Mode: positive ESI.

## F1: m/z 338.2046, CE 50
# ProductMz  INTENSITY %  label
51.9658  10
86.0964  10  C5H12N+
140.0678  23  C5H11NNaO2+
239.1359  100  C10H20N2NaO3+ loss of C5H9NO
338.2050  91  C15H29N3NaO4+ (precursor)
Assignment: Tentative composition C15H29N3NaO4+. Elutes at 1.3 min.
Candidates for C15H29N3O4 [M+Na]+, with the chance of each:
  Ile-Ala-Ile, CCC(C)C(N)C(=O)NC(C)C(=O)NC(C(=O)O)C(C)CC (0.06)
  Ala-Ile-Ile, CCC(C)C(NC(=O)C(NC(=O)C(C)N)C(C)CC)C(=O)O (0.06)
  CC(C)C(N)C(=O)NC(C(=O)NC(C(=O)O)C(C)C)C(C)C (0.05)
  Ile-Ile-Ala, CCC(C)C(N)C(=O)NC(C(=O)NC(C)C(=O)O)C(C)CC (0.04)
  not listed (0.79)

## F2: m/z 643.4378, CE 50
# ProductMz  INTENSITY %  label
70.0649  100  C4H8N+
72.0804  20  C4H10N+
86.0960  20  C5H12N+
169.1324  17
183.1510  17
207.9042  15
Assignment: Tentative composition C31H59N6O8+. Elutes at 1.3 min.

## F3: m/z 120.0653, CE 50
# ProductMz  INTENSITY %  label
42.0337  3
46.0287  2
56.0494  57  C3H6N+ loss of CH2O2 + H2O
57.0334  5  C3H5O+ loss of CH5NO2
74.0600  61  C3H8NO+ loss of CH2O2
77.0302  2
77.0384  8
84.0441  3
91.0540  11
93.0698  19
95.0492  4
102.0548  14  C4H8NO2+ loss of H2O
103.0541  100
105.0447  3
Assignment: The ion is C4H10NO3+. Likely class: Carboxylic acids and derivatives. Elutes at 1.2 min.

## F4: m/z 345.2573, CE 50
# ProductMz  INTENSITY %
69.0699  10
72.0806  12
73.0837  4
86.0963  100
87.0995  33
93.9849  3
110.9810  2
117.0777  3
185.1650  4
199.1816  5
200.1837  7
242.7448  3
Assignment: [M+H]+ of C17H33N3O4; a weak lead is Leu-Ile-Val, CCC(C)C(NC(=O)C(N)CC(C)C)C(=O)NC(C(=O)O)C(C)C or something close to it. The selected precursor is its M+1 isotope peak. Elutes at 1.2 min.

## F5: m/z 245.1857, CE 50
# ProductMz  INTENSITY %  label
69.0698  6  C5H9+
70.0649  3
86.0963  100  C5H12N+
125.0707  3
132.1016  2
181.0972  7
Assignment: [M+H]+ of C12H24N2O3; a weak lead is H-Leu-Ile-OH, CCC(C)C(NC(=O)C(N)CC(C)C)C(=O)O or something close to it. Likely class: Carboxylic acids and derivatives. Elutes at 1.2 min.

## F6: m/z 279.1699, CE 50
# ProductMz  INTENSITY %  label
86.0963  24  C5H12N+
93.0699  2
103.0541  9  C8H7+
120.0806  100  C8H10N+
Assignment: [M+H]+ of C15H22N2O3; a weak lead is H-Phe-Leu-OH, CC(C)CC(NC(=O)C(N)Cc1ccccc1)C(=O)O or something close to it. Likely class: Carboxylic acids and derivatives. Elutes at 1.3 min.

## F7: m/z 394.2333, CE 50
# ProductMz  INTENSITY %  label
72.0807  72  C4H10N+
86.0962  49  C5H12N+
91.0544  17  C7H7+
119.0493  11  C8H7O+
136.0754  100  C8H10NO+
164.8470  10
185.1647  23  C10H21N2O+
235.1488  9  C18H19+
314.3714  9
Assignment: [M+H]+ of C20H31N3O5; a weak lead is Tyr-Val-Leu, CC(C)CC(NC(=O)C(NC(=O)C(N)Cc1ccc(O)cc1)C(C)C)C(=O)O or something close to it. Elutes at 1.3 min.
Candidates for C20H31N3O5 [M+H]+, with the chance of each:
  Tyr-Val-Leu, CC(C)CC(NC(=O)C(NC(=O)C(N)Cc1ccc(O)cc1)C(C)C)C(=O)O (0.25)
  Tyr-Val-Ile, CCC(C)C(NC(=O)C(NC(=O)C(N)Cc1ccc(O)cc1)C(C)C)C(=O)O (0.07)
  not listed (0.68)

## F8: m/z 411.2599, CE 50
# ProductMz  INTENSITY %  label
55.9311  8
70.0649  100  C4H8N+
72.0810  25  C4H10N+
73.9976  7
116.0706  15  C5H10NO2+
202.1144  8
213.1241  41  C10H17N2O3+
Assignment: [M+H]+ of C20H34N4O5; a weak lead is CC(C)C(N)C(=O)NC(C(=O)N1CCCC1C(=O)N1CCCC1C(=O)O)C(C)C or something close to it. Likely class: Polypeptides. Elutes at 1.2 min.
Candidates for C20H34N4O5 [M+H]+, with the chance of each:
  CC(C)C(N)C(=O)NC(C(=O)N1CCCC1C(=O)N1CCCC1C(=O)O)C(C)C (0.48)
  not listed (0.52)

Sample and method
Organism or sample type: Escherichia coli
Mass spectrometer: Thermo Orbitrap Exploris 240
Run details: strain: clinical isolate; dose: 4x MIC; material: culture supernatant; time: 4 h
Title: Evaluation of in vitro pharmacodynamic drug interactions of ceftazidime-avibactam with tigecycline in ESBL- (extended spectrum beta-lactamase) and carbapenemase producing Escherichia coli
